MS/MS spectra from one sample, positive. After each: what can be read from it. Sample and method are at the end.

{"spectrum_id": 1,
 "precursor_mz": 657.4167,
 "peaks": [[120.0804, 30, "C8H10N+"], [199.1804, 60, "C11H23N2O+"], [200.1391, 33, "C9H18N3O2+"], [201.1231, 31, "C9H17N2O3+"], [227.1743, 45, "C12H23N2O2+"], [229.1157, 32, "C8H15N5O3+•"], [284.1941, 41, "C12H24N6O2+•"], [300.1553, 100, "C13H22N3O5+"], [385.2488, 43], [413.2376, 72, "C19H33N4O6+"]]}
Call: Ion C31H57N6O9+, likely [M+H]+ of C31H56N6O9; structure open. Confidence 0.89. RT 4.3 min.

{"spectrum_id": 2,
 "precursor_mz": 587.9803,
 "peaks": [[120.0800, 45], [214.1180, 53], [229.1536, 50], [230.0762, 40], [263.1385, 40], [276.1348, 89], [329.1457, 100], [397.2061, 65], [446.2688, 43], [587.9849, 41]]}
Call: Low-mass fragments fit 120.0800 C8H10N+. Often a marker: 120.0800 (phenylalanine immonium); isomers are possible. Formula: undetermined. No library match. RT 4.4 min.

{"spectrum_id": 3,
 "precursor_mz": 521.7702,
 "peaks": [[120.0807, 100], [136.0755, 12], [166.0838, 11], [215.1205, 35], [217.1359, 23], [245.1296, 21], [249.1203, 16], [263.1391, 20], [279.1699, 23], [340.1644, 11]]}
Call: Low-mass fragments fit 136.0755 C8H10NO+, 120.0807 C8H10N+. Often a marker: 120.0807 (phenylalanine immonium); isomers are possible. Formula: undetermined. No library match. RT 4.5 min.

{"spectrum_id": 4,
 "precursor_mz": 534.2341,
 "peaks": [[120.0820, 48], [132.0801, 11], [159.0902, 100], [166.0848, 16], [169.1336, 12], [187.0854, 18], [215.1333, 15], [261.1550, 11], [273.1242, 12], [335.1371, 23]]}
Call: The ion is C28H32N5O6+. This scan alone may not settle the call. RT 4.5 min.

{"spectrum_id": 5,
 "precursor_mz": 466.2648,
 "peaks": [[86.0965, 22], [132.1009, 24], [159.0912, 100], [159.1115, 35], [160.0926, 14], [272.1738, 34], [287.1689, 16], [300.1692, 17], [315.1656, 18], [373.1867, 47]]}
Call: Low-mass fragments fit 159.0912 C10H11N2+, 86.0965 C5H12N+. Often a marker: 159.0912 (tryptophan immonium), 86.0965 (leucine or isoleucine immonium); isomers are possible. Formula: undetermined. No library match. RT 4.5 min.

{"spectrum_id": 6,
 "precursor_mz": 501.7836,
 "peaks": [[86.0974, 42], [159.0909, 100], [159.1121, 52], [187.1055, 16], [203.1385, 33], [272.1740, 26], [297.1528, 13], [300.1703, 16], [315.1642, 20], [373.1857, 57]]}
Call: Low-mass fragments fit 159.1121 C7H15N2O2+, 159.0909 C10H11N2+. Often a marker: 159.0909 (tryptophan immonium); isomers are possible. Formula: undetermined. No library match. RT 4.4 min.

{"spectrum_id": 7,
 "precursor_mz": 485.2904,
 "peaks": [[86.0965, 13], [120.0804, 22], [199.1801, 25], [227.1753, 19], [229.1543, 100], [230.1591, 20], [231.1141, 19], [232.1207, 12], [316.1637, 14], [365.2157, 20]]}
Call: Low-mass fragments fit 120.0804 C8H10N+, 86.0965 C5H12N+. Often a marker: 120.0804 (phenylalanine immonium); isomers are possible. Formula: undetermined. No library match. RT 4.5 min.

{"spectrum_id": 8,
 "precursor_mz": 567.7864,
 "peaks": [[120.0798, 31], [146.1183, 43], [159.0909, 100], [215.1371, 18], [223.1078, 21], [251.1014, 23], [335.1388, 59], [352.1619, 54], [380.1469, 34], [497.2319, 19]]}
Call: Low-mass fragments fit 159.0909 C10H11N2+. Often a marker: 159.0909 (tryptophan immonium); isomers are possible. Formula: undetermined. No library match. RT 4.3 min.

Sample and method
Organism or sample type: Homo sapiens
Acquired on: maXis
Preparation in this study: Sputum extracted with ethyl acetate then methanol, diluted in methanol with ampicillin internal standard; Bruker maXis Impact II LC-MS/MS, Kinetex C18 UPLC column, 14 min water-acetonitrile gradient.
Material: sputum
Method: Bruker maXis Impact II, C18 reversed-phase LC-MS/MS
Clinical group: cystic fibrosis
Extract: ethyl acetate and methanol
Study: Longitudinal CF Sputum Samples
Tags: Cystic Fibrosis
MassIVE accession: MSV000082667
